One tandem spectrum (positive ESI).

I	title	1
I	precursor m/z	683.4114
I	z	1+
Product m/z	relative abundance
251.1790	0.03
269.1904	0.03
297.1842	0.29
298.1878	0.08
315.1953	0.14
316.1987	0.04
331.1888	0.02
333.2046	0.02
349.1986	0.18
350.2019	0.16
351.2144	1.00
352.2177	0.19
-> Tentative composition C35H59N2O11+. This ion alone may not settle the call. It comes off at 237 s.
Peak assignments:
  351.2144 = C15H31N2O7+
  350.2019 = C27H26+•
  349.1986 = C15H29N2O7+
  315.1953 = C20H27O3+
  297.1842 = C20H25O2+

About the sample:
Sample origin: Mus musculus
MS platform: Q Exactive
Preparation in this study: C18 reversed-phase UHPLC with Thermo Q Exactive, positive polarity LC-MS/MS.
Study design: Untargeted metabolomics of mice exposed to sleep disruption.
Strain: C57BL/6N
Treatment: sleep disruption (group not specified)
Method: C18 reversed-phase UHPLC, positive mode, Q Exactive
Title: ONR MouseStudy
Tags: Sleep disruption
